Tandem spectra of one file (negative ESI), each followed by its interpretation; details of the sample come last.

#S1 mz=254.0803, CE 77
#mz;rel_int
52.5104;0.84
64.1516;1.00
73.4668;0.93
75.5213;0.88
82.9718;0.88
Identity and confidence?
Ion formula C9H17ClNO5-; adduct and structure open. This ion alone may not settle the call. Some main peaks are unassigned, so the spectrum may be mixed. Retention 6.4 min.

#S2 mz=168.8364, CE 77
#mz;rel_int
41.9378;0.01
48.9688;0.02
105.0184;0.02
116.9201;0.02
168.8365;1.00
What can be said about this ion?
Reads as inorganic or metal-containing ion. Retention 6.4 min.

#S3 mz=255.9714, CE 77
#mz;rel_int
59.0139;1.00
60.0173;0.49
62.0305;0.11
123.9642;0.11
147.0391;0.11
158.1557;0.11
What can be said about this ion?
No formula scored well. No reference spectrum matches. Retention 8.1 min.

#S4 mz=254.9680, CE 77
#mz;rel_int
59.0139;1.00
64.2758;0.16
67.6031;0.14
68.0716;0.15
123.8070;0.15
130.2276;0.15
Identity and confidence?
Reads as salt cluster ion (C6H9O6K2-). This scan alone may not settle the call. The spectrum may be mixed. Retention 8.3 min.

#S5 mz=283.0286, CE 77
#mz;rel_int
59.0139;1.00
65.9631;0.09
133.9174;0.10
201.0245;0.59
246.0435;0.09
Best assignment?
Tentative formulas, best first: C12H9ClFN2O3- (66% of fragment height). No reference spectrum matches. Retention 8.8 min.

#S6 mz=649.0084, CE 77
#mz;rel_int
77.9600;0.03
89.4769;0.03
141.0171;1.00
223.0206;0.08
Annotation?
Reads as salt cluster ion (C14H24O18PNa6-). This scan alone may not settle the call. Retention 8.9 min.

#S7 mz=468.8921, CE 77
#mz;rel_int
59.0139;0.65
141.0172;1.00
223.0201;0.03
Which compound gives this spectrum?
Reads as salt cluster ion (C4H11O15P2Na3K-). The spectrum may be mixed. Retention 8.9 min.

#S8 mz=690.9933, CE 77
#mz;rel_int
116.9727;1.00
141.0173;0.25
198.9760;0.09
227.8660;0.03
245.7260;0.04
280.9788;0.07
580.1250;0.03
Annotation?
Reads as inorganic or metal-containing ion. Retention 8.9 min.

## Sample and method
Source: Escherichia coli
Mass spectrometer: Thermo Orbitrap Exploris 240
Time: 2 h
Treatment: untreated growth control
Strain: clinical isolate
Material: bacterial cell pellet
Sample: sample source: E coli bacteria medium supernatant
Project: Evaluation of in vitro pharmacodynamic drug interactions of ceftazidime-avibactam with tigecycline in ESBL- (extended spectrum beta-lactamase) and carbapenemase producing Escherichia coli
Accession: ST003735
